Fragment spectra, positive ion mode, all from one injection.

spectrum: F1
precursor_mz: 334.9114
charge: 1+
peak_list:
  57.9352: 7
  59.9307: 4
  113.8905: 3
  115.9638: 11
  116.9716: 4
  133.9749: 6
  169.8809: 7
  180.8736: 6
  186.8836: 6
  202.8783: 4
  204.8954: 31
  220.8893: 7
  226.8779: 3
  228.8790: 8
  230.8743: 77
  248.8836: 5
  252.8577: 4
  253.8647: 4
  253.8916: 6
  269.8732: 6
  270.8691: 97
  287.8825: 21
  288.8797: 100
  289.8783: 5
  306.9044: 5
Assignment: Reads as inorganic or metal-containing ion. Estimated probability 0.80. Observed at 11.9 min.

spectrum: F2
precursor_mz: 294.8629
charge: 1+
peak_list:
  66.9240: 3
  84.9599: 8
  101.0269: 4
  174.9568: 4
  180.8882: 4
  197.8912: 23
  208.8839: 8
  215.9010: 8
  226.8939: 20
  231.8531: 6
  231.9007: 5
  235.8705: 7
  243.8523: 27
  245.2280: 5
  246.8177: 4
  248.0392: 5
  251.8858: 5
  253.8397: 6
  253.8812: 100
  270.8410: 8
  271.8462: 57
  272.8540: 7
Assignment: Reads as inorganic or metal-containing ion. Estimated probability 0.80. Observed at 12.1 min.

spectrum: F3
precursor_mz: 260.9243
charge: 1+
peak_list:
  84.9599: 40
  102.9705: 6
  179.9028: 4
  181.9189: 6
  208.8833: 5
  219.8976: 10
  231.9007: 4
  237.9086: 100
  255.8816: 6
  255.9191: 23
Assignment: Reads as inorganic or metal-containing ion. Estimated probability 0.80. Observed at 12.0 min.

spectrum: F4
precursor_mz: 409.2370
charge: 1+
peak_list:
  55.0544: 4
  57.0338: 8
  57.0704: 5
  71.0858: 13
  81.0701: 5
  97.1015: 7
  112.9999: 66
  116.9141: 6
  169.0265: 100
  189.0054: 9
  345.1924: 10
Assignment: By mass alone: 97.1015 C7H13+, 71.0858 C5H11+, 57.0704 C4H9+, 57.0338 C3H5O+. Observed at 8.5 min.

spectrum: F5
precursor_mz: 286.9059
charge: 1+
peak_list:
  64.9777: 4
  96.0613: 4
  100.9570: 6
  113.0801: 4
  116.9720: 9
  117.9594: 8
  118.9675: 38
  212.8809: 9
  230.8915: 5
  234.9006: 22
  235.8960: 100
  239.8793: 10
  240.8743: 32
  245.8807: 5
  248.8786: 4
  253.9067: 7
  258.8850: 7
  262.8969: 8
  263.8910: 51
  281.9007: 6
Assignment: Reads as inorganic or metal-containing ion. Estimated probability 0.80. Observed at 9.1 min.

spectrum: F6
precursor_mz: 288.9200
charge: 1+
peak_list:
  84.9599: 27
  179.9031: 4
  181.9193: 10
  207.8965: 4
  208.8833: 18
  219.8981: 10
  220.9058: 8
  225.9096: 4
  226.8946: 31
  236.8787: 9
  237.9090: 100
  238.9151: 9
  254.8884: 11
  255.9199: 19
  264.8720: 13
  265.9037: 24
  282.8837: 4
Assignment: Reads as inorganic or metal-containing ion. Estimated probability 0.80. Observed at 12.0 min.

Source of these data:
Sample origin: Mus musculus
Acquired on: Q Exactive
Study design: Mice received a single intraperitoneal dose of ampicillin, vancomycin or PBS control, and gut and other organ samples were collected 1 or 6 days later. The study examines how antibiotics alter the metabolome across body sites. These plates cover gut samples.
Extract: methanol-water (1:1)
Method: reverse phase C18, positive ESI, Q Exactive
Project: ABX 3D Mouse Plates 1-16
Tags: 3DMouse
MassIVE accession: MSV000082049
